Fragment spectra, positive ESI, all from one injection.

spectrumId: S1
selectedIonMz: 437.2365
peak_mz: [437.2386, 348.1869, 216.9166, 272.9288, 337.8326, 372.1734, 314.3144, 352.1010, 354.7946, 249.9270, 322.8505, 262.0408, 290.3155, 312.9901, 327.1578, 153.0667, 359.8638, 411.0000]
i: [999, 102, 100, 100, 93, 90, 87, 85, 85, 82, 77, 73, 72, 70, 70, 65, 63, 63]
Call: The ion is C19H34N4NaO6+. This ion alone may not settle the call. It comes off at 152 s.

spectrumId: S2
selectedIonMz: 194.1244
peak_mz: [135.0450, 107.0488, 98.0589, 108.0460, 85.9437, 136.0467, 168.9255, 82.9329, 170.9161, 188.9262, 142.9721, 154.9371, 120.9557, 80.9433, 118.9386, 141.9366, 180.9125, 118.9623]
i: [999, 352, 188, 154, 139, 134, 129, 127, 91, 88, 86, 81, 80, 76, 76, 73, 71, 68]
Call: No confident match or formula. It comes off at 102 s.

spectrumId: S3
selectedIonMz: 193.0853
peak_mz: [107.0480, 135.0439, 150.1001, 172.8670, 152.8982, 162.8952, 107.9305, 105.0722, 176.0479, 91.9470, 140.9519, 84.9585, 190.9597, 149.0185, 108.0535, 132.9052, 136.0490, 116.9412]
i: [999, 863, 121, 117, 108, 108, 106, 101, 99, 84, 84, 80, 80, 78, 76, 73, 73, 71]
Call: The ion is C11H13O3+. A better scan would help confirm this. It comes off at 155 s.

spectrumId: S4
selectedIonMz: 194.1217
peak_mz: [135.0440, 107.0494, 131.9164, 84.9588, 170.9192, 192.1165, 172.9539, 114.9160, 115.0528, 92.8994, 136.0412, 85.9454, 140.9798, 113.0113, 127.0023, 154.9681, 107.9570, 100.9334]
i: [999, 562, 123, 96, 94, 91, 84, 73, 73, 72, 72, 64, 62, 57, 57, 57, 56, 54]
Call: Unknown. It comes off at 168 s.

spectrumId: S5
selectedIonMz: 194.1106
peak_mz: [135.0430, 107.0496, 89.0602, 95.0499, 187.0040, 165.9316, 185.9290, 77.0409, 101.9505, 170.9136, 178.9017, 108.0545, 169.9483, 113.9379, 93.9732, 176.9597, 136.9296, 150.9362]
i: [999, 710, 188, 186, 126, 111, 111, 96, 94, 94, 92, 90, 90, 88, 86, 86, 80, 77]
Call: No annotation. It comes off at 194 s.

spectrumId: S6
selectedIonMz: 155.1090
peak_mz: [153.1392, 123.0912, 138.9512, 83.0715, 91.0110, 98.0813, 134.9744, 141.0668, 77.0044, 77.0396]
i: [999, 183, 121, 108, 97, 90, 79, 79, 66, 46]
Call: Not annotated. It comes off at 215 s.

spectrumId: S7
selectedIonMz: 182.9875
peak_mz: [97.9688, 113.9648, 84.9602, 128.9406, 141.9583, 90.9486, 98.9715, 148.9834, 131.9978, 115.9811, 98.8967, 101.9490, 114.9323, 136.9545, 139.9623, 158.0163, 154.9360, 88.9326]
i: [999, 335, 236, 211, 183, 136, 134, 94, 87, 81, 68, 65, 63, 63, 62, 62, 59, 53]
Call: Best ion formula, uncertain: C9H4NaOS+. A better scan would help confirm this. Some main peaks are unassigned, so the spectrum may be mixed. It comes off at 104 s.

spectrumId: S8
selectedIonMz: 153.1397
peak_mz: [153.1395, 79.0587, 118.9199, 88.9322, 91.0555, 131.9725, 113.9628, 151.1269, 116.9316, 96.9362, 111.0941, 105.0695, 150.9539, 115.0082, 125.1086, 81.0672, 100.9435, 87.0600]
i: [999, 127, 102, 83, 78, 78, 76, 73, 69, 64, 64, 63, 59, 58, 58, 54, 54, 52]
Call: The ion is C9H17N2+. A better scan would help confirm this. It comes off at 136 s.

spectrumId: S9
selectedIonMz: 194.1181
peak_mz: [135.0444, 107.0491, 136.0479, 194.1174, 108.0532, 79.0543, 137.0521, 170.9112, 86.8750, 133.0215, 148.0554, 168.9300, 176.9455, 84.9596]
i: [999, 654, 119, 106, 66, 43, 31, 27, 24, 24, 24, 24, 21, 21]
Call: The ion is C11H16NO2+. A better scan would help confirm this. It comes off at 134 s.
Peak assignments: 194.1174 C11H16NO2+ (precursor); 135.0444 C8H7O2+ (loss of C3H9N); 107.0491 C7H7O+ (loss of C4H9NO); 79.0543 C6H7+

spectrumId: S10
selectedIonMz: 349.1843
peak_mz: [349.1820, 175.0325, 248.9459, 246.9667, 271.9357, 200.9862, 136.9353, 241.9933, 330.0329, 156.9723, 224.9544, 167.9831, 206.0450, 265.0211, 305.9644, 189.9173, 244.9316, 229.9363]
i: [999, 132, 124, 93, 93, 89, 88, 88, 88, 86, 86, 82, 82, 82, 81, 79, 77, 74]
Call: Best ion formula, uncertain: C18H23F2N4O+. A better scan would help confirm this. It comes off at 146 s.

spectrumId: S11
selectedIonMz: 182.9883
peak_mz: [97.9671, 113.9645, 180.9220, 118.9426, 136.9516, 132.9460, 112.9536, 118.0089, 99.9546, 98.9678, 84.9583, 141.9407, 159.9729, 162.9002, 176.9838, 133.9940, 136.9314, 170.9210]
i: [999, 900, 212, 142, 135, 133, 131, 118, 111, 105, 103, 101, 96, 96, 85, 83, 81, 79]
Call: Likely inorganic or metal-containing ion. It comes off at 66 s.

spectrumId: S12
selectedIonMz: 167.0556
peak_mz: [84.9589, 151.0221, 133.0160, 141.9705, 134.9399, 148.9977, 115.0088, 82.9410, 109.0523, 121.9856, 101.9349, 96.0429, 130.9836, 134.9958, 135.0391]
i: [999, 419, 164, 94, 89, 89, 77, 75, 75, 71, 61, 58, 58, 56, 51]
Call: Best ion formula, uncertain: C5H11O6+. A better scan would help confirm this. Some main peaks are unassigned, so the spectrum may be mixed. It comes off at 176 s.

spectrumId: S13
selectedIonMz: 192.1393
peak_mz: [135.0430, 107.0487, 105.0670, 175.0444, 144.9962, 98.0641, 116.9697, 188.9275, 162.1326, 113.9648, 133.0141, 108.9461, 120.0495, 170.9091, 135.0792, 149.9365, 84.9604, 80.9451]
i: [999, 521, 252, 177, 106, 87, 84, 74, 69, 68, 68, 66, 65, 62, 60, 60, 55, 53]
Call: The ion is C12H18NO+. A better scan would help confirm this. Some main peaks are unassigned, so the spectrum may be mixed. It comes off at 139 s.

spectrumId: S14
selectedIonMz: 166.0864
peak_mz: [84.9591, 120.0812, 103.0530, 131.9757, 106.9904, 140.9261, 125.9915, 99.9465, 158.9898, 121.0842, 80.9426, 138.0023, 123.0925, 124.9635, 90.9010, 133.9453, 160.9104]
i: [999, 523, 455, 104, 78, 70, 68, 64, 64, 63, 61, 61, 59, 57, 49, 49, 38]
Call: The ion is C9H12NO2+. A better scan would help confirm this. Some main peaks are unassigned, so the spectrum may be mixed. It comes off at 63 s.

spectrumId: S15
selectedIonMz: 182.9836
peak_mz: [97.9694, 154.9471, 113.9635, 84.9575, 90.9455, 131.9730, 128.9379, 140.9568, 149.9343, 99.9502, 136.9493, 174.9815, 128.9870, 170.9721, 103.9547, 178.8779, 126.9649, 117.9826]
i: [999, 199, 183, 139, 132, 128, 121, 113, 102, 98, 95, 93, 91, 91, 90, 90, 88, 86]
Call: Likely inorganic or metal-containing ion. It comes off at 67 s.

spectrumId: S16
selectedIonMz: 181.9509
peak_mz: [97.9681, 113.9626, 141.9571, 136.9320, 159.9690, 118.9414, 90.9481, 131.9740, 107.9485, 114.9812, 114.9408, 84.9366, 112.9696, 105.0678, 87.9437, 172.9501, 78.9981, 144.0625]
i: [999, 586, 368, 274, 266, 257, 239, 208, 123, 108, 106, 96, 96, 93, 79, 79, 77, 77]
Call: Likely inorganic or metal-containing ion. It comes off at 78 s.

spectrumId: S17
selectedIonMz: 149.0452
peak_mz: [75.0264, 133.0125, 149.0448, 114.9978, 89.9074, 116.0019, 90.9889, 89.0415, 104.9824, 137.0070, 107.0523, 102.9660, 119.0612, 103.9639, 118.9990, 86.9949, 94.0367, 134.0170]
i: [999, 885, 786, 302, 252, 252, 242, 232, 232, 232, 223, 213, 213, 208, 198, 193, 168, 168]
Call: Best ion formula, uncertain: C6H13S2+. Some main peaks are unassigned, so the spectrum may be mixed. It comes off at 175 s.

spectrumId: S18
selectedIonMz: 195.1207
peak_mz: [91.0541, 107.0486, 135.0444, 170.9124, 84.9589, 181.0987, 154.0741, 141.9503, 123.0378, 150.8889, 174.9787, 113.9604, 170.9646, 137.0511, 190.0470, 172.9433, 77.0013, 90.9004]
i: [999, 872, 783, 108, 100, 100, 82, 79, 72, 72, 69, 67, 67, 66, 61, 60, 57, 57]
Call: Best ion formula, uncertain: C11H16NO2+. What was isolated is the M+1 isotope of that ion. It comes off at 161 s.

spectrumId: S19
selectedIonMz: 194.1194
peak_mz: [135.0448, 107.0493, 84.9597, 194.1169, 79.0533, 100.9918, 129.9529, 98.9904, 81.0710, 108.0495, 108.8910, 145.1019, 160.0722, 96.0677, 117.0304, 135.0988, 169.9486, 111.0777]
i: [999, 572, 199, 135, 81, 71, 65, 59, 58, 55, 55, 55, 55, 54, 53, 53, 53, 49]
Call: Mass differences fit C3H9N to 135.0448. By mass alone: 145.1019 C11H13+, 107.0493 C7H7O+. It comes off at 180 s.

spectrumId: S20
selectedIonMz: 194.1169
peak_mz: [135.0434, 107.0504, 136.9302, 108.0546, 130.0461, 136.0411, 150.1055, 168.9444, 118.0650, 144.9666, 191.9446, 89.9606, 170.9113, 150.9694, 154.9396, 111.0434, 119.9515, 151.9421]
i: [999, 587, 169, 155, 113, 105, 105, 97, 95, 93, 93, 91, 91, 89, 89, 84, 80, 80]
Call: Best ion formula, uncertain: C11H16NO2+. It comes off at 167 s.

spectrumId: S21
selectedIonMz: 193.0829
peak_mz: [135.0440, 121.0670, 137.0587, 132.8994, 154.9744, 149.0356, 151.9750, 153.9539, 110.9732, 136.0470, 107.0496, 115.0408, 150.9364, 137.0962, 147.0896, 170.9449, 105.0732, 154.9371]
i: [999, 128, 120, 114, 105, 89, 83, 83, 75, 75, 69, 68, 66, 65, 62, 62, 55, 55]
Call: Best ion formula, uncertain: C9H14NaO3+. This ion alone may not settle the call. It comes off at 166 s.

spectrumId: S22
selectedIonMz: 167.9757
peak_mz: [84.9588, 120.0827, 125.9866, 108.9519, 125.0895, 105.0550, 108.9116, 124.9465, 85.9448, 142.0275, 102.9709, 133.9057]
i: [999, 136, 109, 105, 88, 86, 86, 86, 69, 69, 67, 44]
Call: Likely inorganic or metal-containing ion. It comes off at 93 s.

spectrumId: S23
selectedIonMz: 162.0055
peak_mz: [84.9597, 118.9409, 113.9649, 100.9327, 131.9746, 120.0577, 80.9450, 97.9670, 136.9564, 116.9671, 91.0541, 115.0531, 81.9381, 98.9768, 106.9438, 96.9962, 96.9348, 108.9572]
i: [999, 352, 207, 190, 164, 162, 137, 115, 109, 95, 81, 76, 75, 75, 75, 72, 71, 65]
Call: Likely inorganic or metal-containing ion. It comes off at 87 s.

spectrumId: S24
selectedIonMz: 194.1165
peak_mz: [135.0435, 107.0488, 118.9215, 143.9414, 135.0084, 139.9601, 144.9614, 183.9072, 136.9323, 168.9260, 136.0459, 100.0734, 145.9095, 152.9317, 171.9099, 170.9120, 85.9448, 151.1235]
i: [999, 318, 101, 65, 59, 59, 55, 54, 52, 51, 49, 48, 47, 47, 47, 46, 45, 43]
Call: The ion is C11H16NO2+. A better scan would help confirm this. It comes off at 61 s.
Peak assignments: 135.0435 C8H7O2+ (loss of C3H9N); 107.0488 C7H7O+ (loss of C4H9NO)

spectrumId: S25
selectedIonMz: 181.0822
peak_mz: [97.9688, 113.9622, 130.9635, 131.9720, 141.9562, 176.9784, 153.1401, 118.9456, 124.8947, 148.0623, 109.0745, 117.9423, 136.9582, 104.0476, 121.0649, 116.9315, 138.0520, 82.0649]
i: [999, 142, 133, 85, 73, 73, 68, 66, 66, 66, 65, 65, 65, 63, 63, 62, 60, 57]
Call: Likely inorganic or metal-containing ion. A better scan would help confirm this. It comes off at 116 s.

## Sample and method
Instrument: maXis
Method: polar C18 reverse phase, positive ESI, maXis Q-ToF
Run type: blank
Project: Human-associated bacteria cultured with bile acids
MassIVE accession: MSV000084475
